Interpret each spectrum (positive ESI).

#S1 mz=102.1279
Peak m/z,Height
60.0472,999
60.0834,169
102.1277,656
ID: Tentative composition C6H16N+. It comes off at 2.9 min.

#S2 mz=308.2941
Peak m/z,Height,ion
69.0717,41,
81.0724,50,
97.1034,45,
109.1023,49,
135.1172,38,C10H15+
175.1492,63,
226.2013,37,
273.2577,158,C20H33+
291.2674,333,C20H35O+
308.2958,999,precursor
ID: Composition C20H38NO+; not identified further. A better scan would help confirm this. Estimated probability 0.97. It comes off at 2.9 min.

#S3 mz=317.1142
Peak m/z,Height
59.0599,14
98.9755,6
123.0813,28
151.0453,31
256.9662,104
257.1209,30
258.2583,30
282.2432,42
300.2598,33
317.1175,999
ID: Small ions: 123.0813 C8H11O+, 59.0599 C2H7N2+. No formula scored well. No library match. It comes off at 2.9 min.

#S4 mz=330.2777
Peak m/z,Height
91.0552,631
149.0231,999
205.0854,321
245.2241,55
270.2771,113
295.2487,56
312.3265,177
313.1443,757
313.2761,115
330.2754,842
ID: Tentative composition C20H37NNaO+. This ion alone may not settle the call. It comes off at 3.0 min.

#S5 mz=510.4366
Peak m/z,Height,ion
89.0588,54,
167.9795,48,
177.1110,64,
184.0757,125,
283.1753,175,C12H27O7+
449.2409,317,
492.3438,44,
493.4084,508,C27H57O7+
493.4513,50,
510.4348,999,precursor
ID: [M+NH4]+ of C27H56O7; a weak lead is CCCCCCCCCCCCCCCOCCOCCOCCOCCOCCOCCO or something close to it. Estimated probability 0.51. It comes off at 3.0 min.
Ranked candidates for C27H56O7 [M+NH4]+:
51% CCCCCCCCCCCCCCCOCCOCCOCCOCCOCCOCCO
3% CC(C)CCCC(C)CCCC(C)CCOCCOCCOCCOCCOCCOCCO
46% not listed

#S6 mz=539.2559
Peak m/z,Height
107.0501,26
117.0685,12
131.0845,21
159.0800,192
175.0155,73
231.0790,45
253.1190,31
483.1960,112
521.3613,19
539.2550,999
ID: Precursor loses C4H8 to 483.1960. Small ions: 107.0501 C7H7O+. No formula scored well. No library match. It comes off at 3.0 min.

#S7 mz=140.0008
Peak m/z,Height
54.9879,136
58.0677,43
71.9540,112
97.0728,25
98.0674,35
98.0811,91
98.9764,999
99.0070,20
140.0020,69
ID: Likely inorganic or metal-containing ion. Estimated probability 0.80. It comes off at 3.0 min.

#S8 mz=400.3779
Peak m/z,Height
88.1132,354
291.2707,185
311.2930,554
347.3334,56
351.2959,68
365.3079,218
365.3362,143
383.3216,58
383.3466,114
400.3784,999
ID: Tentative composition C24H50NO3+. A better scan would help confirm this. It comes off at 3.0 min.

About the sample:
Run type: pooled QC
Data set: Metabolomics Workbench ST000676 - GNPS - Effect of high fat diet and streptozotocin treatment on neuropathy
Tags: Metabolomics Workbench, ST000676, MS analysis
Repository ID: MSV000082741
